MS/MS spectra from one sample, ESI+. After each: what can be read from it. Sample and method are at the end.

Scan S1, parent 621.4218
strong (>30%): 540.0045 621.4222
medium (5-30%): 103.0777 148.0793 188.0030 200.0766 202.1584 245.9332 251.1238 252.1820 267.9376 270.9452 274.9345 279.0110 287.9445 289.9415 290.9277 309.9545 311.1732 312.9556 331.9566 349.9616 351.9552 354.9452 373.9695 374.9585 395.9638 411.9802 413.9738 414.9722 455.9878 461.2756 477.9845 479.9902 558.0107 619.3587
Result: Best ion formula, uncertain: C30H62NaO11+. Another ion of the same compound would help confirm this. Much of the strong signal is not assigned to this ion. Observed at 305 s.

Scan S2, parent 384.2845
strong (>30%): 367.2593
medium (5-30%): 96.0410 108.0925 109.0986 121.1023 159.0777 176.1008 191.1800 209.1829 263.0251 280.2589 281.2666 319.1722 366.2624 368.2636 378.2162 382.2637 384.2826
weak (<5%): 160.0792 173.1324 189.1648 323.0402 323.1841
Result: Precursor loses NH3 to 367.2593. Composition C20H38N3O4+; not identified further. A better scan would help confirm this. Observed at 314 s.

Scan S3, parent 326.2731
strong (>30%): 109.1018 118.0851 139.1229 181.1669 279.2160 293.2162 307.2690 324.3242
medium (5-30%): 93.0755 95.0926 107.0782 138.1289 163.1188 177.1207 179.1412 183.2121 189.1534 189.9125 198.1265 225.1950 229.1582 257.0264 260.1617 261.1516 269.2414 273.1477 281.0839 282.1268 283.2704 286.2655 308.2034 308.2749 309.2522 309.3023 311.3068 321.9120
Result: By mass alone: 118.0851 C5H12NO2+, 109.1018 C8H13+. Observed at 386 s.

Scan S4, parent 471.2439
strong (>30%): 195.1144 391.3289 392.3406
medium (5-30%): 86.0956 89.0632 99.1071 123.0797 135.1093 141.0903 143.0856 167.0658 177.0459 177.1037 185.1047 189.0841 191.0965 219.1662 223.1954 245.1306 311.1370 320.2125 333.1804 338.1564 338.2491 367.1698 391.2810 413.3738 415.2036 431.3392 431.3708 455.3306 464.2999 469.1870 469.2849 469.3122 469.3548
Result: By mass alone: 143.0856 C11H11+, 86.0956 C5H12N+. Observed at 414 s.

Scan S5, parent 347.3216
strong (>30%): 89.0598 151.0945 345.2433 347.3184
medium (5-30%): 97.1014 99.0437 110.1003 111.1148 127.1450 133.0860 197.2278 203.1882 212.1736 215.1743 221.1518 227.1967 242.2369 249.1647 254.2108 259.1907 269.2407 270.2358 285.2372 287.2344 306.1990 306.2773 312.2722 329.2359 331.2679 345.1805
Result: By mass alone: 97.1014 C7H13+, 89.0598 C4H9O2+. Commonly read as 89.0598 (polyethylene glycol unit), though other structures fit. Observed at 414 s.

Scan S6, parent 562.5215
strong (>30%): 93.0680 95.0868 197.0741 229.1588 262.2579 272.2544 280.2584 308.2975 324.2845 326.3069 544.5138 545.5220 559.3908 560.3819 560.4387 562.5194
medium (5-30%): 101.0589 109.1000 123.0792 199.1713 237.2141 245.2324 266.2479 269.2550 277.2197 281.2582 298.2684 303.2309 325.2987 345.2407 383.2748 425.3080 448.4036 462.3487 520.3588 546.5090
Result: Precursor loses H2O to 544.5138. Best ion formula, uncertain: C36H68NO3+. A better scan would help confirm this. Observed at 546 s.

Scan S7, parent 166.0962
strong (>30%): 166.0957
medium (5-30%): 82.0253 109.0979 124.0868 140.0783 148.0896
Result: Precursor loses C2H2O to 124.0868. Best ion formula, uncertain: C8H12N3O+. A better scan would help confirm this. Observed at 566 s.

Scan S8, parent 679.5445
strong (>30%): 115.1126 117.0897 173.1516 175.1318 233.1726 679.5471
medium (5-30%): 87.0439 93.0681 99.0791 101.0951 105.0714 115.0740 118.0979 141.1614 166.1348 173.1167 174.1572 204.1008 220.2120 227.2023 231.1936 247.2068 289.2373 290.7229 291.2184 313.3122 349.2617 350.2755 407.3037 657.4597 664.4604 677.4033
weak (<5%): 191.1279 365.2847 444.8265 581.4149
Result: By mass alone: 118.0979 C4H12N3O+, 115.1126 C7H15O+, 87.0439 C4H7O2+. Observed at 570 s.

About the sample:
Source: Homo sapiens
Instrument: maXis
Preparation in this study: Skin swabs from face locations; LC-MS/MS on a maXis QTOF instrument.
Time: end of washout, week 4
Material: facial skin swab
Treatment: no cleanser (washout, water only)
Data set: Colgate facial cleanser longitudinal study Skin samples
